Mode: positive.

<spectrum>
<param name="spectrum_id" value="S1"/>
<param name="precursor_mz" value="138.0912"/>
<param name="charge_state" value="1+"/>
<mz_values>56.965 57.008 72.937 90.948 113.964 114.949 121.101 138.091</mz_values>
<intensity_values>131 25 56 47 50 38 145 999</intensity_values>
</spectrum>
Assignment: Ion formula probably C8H12NO+. This spectrum alone may not be enough to confirm it. Eluted at 0.6 min.

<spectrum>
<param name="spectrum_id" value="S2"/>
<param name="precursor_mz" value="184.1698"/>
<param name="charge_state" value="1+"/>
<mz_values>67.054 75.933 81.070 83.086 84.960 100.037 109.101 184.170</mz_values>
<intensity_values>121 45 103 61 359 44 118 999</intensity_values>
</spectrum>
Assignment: Ion formula C11H22NO+; adduct and structure open. Eluted at 3.5 min.

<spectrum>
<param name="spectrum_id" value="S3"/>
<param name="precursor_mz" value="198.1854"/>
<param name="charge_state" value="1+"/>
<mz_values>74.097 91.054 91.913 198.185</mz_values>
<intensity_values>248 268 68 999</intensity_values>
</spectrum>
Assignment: Likely formula C12H23NO ([M+H]+, ion C12H24NO+). Eluted at 3.9 min.
Assigned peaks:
  m/z 74.097 C4H12N+
  m/z 91.054 C7H7+
  m/z 198.185 C12H24NO+ (precursor)

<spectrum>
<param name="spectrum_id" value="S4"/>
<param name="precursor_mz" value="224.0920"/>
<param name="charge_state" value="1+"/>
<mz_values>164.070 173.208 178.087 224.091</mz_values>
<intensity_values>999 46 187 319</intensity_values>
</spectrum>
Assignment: Likely formula C11H13NO4 ([M+H]+, ion C11H14NO4+). Eluted at 3.9 min.
Assigned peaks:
  m/z 164.070 C9H10NO2+ loss of C2H4O2
  m/z 178.087 C10H12NO2+ loss of CH2O2
  m/z 224.091 C11H14NO4+ (precursor)

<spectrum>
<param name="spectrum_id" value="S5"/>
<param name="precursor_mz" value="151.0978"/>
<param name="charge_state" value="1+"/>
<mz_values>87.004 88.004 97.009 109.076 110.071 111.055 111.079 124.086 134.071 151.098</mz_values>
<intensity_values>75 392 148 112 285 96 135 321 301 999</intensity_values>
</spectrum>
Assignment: Ion formula C7H11N4+; adduct and structure open. Eluted at 8.7 min.
Assigned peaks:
  m/z 109.076 C6H9N2+ loss of CH2N2
  m/z 110.071 C5H8N3+ loss of C2H3N
  m/z 124.086 C6H10N3+ loss of HCN
  m/z 134.071 C7H8N3+ loss of NH3
  m/z 151.098 C7H11N4+ (precursor)

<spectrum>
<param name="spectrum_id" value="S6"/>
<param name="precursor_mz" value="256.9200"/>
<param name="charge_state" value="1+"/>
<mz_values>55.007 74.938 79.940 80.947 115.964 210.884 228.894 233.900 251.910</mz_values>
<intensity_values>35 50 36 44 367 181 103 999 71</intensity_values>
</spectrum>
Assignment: Reads as inorganic or metal-containing ion. Eluted at 11.9 min.

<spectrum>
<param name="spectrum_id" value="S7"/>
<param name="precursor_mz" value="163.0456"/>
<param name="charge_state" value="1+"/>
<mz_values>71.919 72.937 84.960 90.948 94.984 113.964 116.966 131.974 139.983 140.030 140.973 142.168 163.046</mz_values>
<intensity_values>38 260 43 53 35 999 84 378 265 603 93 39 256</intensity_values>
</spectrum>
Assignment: Reads as inorganic or metal-containing ion. Eluted at 12.2 min.

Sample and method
Species: Mus musculus
MS platform: Q Exactive
Preparation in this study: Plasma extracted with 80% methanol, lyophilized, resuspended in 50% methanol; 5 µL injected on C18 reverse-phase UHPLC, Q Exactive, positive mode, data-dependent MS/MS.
Run details: strain: C57BL/6N; method: C18 reverse phase, positive mode, Q Exactive; material: blood plasma
Study: ONR Primary - plasma
Accession: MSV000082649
